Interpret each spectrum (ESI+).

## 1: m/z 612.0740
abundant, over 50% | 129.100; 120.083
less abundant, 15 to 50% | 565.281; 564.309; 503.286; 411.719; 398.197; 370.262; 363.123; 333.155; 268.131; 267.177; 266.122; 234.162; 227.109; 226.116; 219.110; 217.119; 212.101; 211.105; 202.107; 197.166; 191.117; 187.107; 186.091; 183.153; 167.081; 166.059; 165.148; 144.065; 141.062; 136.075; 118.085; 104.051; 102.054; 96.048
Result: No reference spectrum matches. No confident formula. Low-mass fragments fit 118.085 C5H12NO2+, 102.054 C4H8NO2+. Retention 4.4 min.

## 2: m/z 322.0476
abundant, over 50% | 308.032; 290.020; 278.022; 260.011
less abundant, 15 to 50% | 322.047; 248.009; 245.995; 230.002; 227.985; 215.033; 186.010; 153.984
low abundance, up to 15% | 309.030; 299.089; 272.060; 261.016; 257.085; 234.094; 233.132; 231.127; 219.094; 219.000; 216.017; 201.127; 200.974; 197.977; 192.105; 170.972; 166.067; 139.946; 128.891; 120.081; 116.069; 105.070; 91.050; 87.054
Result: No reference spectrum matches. No confident formula. Losses from the precursor: CH4O to 290.020. Low-mass fragments fit 120.081 C8H10N+, 116.069 C5H10NO2+, 87.054 C3H7N2O+. Retention 4.6 min.

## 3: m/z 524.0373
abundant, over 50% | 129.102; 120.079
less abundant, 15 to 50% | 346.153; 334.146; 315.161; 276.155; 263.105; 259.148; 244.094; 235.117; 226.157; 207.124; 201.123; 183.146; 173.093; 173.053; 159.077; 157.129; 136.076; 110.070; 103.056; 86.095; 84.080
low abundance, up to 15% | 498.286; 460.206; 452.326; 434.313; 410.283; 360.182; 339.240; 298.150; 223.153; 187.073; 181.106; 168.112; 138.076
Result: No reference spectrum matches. No confident formula. Low-mass fragments fit 86.095 C5H12N+, 84.080 C5H10N+. Commonly read as 86.095 (leucine or isoleucine immonium), 84.080 (lysine or pipecolate immonium), though other structures fit. Retention 4.6 min.

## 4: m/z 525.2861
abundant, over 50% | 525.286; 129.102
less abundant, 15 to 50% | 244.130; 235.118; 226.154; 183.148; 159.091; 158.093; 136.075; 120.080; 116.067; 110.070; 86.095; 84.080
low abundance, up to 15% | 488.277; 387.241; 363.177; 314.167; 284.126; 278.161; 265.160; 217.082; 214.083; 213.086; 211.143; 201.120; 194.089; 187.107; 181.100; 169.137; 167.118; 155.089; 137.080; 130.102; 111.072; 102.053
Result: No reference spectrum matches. No confident formula. Low-mass fragments fit 86.095 C5H12N+, 84.080 C5H10N+. Commonly read as 86.095 (leucine or isoleucine immonium), 84.080 (lysine or pipecolate immonium), though other structures fit. Retention 4.2 min.

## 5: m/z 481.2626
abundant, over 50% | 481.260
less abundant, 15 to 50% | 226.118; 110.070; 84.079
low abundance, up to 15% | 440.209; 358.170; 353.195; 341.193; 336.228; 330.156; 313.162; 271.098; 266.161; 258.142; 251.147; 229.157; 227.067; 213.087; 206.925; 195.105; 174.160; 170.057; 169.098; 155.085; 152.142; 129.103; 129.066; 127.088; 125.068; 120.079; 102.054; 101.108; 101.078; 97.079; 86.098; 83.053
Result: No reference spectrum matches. No confident formula. Low-mass fragments fit 174.160 C8H20N3O+, 127.088 C6H11N2O+, 102.054 C4H8NO2+, 101.108 C5H13N2+, 86.098 C5H12N+, 84.079 C5H10N+. Commonly read as 86.098 (leucine or isoleucine immonium), 84.079 (lysine or pipecolate immonium), though other structures fit. Retention 4.2 min.

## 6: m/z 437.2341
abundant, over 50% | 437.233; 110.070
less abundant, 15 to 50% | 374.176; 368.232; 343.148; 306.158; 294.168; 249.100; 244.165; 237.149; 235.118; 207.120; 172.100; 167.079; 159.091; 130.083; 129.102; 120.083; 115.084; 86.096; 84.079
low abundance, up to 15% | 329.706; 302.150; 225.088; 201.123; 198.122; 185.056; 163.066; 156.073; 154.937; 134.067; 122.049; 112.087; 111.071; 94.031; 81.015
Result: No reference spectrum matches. No confident formula. Low-mass fragments fit 86.096 C5H12N+, 84.079 C5H10N+. Commonly read as 86.096 (leucine or isoleucine immonium), 84.079 (lysine or pipecolate immonium), though other structures fit. Retention 4.4 min.

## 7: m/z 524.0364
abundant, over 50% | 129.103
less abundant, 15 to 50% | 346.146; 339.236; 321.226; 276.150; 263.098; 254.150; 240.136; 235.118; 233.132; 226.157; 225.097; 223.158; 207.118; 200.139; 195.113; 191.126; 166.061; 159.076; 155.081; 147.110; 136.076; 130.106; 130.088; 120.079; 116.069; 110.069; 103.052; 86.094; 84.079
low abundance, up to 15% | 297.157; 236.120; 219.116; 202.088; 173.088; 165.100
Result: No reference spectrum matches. No confident formula. Low-mass fragments fit 130.088 C6H12NO2+, 116.069 C5H10NO2+, 84.079 C5H10N+. Commonly read as 84.079 (lysine or pipecolate immonium), though other structures fit. Retention 4.5 min.

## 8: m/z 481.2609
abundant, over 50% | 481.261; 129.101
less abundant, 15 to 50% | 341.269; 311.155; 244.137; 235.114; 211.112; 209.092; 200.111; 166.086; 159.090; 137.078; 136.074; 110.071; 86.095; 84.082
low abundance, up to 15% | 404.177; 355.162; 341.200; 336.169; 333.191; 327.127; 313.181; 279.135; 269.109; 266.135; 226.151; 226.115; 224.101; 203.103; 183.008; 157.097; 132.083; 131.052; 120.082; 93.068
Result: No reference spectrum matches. No confident formula. Low-mass fragments fit 86.095 C5H12N+, 84.082 C5H10N+. Commonly read as 86.095 (leucine or isoleucine immonium), 84.082 (lysine or pipecolate immonium), though other structures fit. Retention 4.4 min.

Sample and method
Instrument: maXis
Run details: run type: blank
Dataset: Cave Bacteria Metabolic Profiling
Repository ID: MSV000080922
